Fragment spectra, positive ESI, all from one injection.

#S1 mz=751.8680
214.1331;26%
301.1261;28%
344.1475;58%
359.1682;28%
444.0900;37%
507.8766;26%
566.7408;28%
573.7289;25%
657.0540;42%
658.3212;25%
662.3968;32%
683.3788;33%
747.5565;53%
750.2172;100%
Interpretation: Unassigned. The spectrum may be mixed. Observed at 361 s. Collision energy 15.

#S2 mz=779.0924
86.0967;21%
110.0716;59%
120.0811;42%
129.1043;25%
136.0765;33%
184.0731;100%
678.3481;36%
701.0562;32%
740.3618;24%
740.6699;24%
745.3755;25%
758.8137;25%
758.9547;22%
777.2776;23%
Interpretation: Unassigned. The spectrum may be mixed. Observed at 378 s. Collision energy 15.

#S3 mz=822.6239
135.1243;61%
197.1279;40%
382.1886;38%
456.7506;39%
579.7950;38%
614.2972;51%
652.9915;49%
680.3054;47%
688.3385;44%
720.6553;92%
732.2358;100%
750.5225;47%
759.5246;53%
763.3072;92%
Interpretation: Unknown. The spectrum may be mixed. Observed at 382 s. Collision energy 15.

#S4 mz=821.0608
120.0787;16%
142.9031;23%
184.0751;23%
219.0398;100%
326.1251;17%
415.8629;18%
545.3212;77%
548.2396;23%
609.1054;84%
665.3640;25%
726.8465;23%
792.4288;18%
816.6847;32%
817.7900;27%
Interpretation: Not annotated. The spectrum may be mixed. Observed at 390 s. Collision energy 15.

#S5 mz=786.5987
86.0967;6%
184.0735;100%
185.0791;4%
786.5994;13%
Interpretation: Composition C44H85NO8P+; not identified further. Class: Glycerophospholipids. A better scan would help confirm this. The spectrum may be mixed. Observed at 409 s. Collision energy 15.

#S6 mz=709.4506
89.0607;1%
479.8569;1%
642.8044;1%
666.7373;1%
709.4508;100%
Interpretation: Likely multiply charged ion. Another ion of the same compound would help confirm this. The spectrum may be mixed. Observed at 527 s. Collision energy 15.

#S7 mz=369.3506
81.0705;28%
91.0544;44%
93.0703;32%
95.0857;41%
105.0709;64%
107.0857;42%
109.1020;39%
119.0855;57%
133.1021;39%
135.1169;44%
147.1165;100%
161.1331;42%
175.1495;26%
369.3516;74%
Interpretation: Fragment formulas: 161.1331 C12H17+, 147.1165 C11H15+, 135.1169 C10H15+, 119.0855 C9H11+, 105.0709 C8H9+, 91.0544 C7H7+. Tentatively 5beta-cholestane-3alpha,7alpha-diol, CC(C)CCCC(C)C1CCC2C3C(O)CC4CC(O)CCC4(C)C3CCC12C or a related isomer (C27H48O2, [M+H-2H2O]+). Class: Steroids and steroid derivatives. Observed at 584 s. Collision energy 15.
Chance of each structure for C27H48O2 [M+H-2H2O]+: 5-beta-cholestan-3-beta,6-beta-diol, CC(C)CCCC(C)C1CCC2C3CC(O)C4CC(O)CCC4(C)C3CCC12C, p=0.13; CC(C)CCCC(C)C1CCC2C3CCC4CC(O)CC(O)C4(C)C3CCC12C, p=0.06; 5beta-cholestane-3alpha,7alpha-diol, CC(C)CCCC(C)C1CCC2C3C(O)CC4CC(O)CCC4(C)C3CCC12C, p=0.05; 5alpha-Hydroxycholesterol, CC(C)CCCC(C)C1CCC2C3CCC4(O)CC(O)CCC4(C)C3CCC12C, p=0.05; none of these, p=0.71

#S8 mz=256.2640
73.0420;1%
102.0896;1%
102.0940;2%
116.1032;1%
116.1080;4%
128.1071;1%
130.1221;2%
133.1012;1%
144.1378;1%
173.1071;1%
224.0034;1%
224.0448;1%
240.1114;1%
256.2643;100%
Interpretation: Ion C16H34NO+, likely [M+H]+ of C16H33NO; structure open. Class: Fatty Acyls. A better scan would help confirm this. Observed at 592 s. Collision energy 15.
Chance of each structure for C16H33NO [M+H]+: N,N-dimethyltetradecanamide, CCCCCCCCCCCCCC(=O)N(C)C, p=0.40; none of these, p=0.60

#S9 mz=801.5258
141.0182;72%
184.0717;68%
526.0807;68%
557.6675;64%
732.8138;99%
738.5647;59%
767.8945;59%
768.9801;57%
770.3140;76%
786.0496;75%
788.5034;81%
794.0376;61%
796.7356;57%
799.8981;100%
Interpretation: Tentative composition C46H75NO8P+. What was isolated is the M+1 isotope of that ion. The spectrum may be mixed. Observed at 681 s. Collision energy 15.

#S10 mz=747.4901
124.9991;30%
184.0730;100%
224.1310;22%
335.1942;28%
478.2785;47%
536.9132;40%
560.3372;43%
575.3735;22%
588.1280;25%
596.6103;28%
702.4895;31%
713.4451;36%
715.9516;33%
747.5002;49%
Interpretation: Tentatively the lipid PS 32:3 (C38H68NO10P, [M+NH4]+). The spectrum may be mixed. Observed at 695 s. Collision energy 15.

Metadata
Instrument: Waters SYNAPT G2-S
